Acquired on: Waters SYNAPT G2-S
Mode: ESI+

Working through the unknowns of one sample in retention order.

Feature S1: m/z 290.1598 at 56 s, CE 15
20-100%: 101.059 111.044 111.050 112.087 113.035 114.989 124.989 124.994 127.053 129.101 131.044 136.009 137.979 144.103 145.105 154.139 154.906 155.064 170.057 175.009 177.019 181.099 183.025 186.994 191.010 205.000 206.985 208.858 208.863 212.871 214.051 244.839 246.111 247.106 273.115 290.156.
Neutral losses: C6H10O4 to 144.103. Low-mass fragments fit 144.103 C7H14NO2+.

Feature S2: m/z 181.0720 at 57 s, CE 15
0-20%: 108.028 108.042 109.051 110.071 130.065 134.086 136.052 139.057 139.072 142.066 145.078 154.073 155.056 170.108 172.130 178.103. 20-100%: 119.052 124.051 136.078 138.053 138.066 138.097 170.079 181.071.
Ion C7H9N4O2+, likely [M+H]+ of C7H8N4O2; structure open.

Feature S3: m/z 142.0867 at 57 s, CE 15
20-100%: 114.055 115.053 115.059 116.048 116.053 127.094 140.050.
Tentative composition C7H12NO2+. A better scan would help confirm this. Much of the strong signal is not assigned to this ion.

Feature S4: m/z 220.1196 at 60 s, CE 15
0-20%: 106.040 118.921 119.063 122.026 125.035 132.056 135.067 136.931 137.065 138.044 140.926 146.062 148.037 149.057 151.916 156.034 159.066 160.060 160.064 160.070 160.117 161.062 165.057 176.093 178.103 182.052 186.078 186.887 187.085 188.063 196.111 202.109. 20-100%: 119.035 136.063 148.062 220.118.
Tentative composition C10H14N5O+. Estimated probability 0.87.
Ranked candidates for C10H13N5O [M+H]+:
  Zeatin, CC(=CCNc1nc[nH]c2ncnc1-2)CO, p=0.34
  something else, p=0.66
Fragment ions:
  220.118 precursor
  202.109 C10H12N5+ loss of H2O
  186.078 C9H8N5+ loss of CH6O
  176.093 C8H10N5+ loss of C2H4O
  159.066 C8H7N4+ loss of C2H7NO
  148.062 C6H6N5+ loss of C4H8O
  135.067 C6H7N4+ loss of C4H7NO
  132.056 C7H6N3+ loss of C3H8N2O
  119.035 C5H3N4+ loss of C5H11NO
  106.040 C5H4N3+ loss of C5H10N2O

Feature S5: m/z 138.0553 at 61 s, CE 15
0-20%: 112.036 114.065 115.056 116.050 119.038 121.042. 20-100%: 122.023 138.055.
The ion is C7H8NO2+. A better scan would help confirm this.

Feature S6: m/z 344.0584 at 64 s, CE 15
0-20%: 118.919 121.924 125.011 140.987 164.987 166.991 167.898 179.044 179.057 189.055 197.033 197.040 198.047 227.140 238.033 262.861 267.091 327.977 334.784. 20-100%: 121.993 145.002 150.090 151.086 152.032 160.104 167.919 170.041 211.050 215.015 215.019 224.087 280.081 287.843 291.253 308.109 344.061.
Neutral losses: C5H7NO3 to 215.015.

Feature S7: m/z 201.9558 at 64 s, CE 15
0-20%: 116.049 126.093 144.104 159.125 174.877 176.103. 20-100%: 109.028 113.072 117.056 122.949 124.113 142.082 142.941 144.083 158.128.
No annotation.

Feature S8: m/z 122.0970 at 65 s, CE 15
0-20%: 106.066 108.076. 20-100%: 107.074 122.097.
Tentatively N,N-Dimethylaniline, CN(C)c1ccccc1 (C8H11N, [M+H]+). Estimated probability 0.56.
Ranked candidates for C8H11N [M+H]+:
  N,N-Dimethylaniline, CN(C)c1ccccc1, p=0.56
  2,4,6-Trimethylpyridine, Cc1cc(C)nc(C)c1, p=0.05
  something else, p=0.39
Fragment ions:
  122.097 precursor
  106.066 C7H8N+ loss of CH4

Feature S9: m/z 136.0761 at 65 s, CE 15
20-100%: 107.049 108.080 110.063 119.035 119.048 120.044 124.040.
Tentative composition C8H10NO+. Possibly formed in the source.

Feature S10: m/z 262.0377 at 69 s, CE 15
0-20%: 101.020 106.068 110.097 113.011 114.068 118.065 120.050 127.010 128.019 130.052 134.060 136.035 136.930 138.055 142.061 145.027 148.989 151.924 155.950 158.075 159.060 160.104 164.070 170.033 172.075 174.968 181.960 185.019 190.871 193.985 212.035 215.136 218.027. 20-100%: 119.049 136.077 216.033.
Tentative composition C9H12NO6S+. The spectrum may be mixed.

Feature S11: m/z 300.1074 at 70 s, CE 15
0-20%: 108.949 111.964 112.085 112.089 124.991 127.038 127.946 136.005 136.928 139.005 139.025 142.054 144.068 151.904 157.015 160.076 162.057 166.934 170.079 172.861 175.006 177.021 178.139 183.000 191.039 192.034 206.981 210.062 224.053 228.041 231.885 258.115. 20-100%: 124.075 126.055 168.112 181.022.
Tentative composition C13H18NO7+. A better scan would help confirm this. Estimated probability 0.81.
Fragment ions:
  210.062 C6H12NO7+ loss of C7H6
  160.076 C10H10NO+ loss of C3H8O6
  127.038 C6H7O3+ loss of C7H11NO4
  126.055 C6H8NO2+ loss of C7H10O5
  124.075 C7H10NO+ loss of C6H8O6

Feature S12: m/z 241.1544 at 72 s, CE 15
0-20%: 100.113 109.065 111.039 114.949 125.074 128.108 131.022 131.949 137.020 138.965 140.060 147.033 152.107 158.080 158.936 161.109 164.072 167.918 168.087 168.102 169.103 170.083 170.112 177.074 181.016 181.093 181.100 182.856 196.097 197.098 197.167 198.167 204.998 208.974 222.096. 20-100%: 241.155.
Tentative composition C12H21N2O3+. Estimated probability 0.58.
Fragment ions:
  241.155 precursor
  197.167 C11H21N2O+ loss of CO2
  196.097 C10H14NO3+ loss of C2H7N
  170.083 C8H12NO3+ loss of C4H9N
  168.102 C9H14NO2+ loss of C3H7NO
  158.080 C7H12NO3+ loss of C5H9N
  152.107 C9H14NO+ loss of C3H7NO2
  128.108 C7H14NO+ loss of C5H7NO2
  109.065 C7H9O+ loss of C5H12N2O2
  100.113 C6H14N+ loss of C6H7NO3

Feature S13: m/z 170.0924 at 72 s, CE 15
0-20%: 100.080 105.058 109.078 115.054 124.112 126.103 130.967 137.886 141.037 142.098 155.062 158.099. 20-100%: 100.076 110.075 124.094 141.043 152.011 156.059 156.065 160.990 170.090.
The ion is C7H12N3O2+. A better scan would help confirm this. Much of the strong signal is not assigned to this ion.

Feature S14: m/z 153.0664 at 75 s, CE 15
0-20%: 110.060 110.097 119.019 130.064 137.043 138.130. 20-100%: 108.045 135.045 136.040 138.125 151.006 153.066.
Tentatively N1-Methyl-4-pyridone-3-carboxamide, Cn1ccc(=O)c(C(N)=O)c1 (C7H8N2O2, [M+H]+). Estimated probability 0.53.
Ranked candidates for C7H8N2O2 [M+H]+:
  N1-Methyl-4-pyridone-3-carboxamide, Cn1ccc(=O)c(C(N)=O)c1, p=0.53
  3-hydroxy-1H-azepine-2-carboxamide, NC(=O)C1=C(O)C=CC=CN1, p=0.03
  something else, p=0.44
Fragment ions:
  153.066 precursor
  136.040 C7H6NO2+ loss of NH3
  110.060 C6H8NO+ loss of HNCO
  108.045 C6H6NO+ loss of CH3NO

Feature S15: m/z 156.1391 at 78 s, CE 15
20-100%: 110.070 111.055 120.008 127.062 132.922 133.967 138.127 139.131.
Tentative composition C9H18NO+. A better scan would help confirm this. Much of the strong signal is not assigned to this ion.

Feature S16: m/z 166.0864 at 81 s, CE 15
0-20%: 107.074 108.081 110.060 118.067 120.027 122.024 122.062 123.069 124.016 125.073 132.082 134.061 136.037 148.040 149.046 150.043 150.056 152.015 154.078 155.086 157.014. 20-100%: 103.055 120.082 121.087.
Ion C9H12NO2+, likely [M+H]+ of C9H11NO2; structure open. Estimated probability 0.87. The spectrum may be mixed.
Ranked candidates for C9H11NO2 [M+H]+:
  Phenylalanine, NC(Cc1ccccc1)C(=O)O, p=0.13
  Atrolactamide, CC(O)(C(N)=O)c1ccccc1, p=0.05
  something else, p=0.82
Fragment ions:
  134.061 C8H8NO+ loss of CH4O
  122.062 C7H8NO+ loss of C2H4O
  122.024 C6H4NO2+ loss of C3H8
  120.082 C8H10N+ loss of CH2O2
  108.081 C7H10N+ loss of C2H2O2
  103.055 C8H7+ loss of CH5NO2
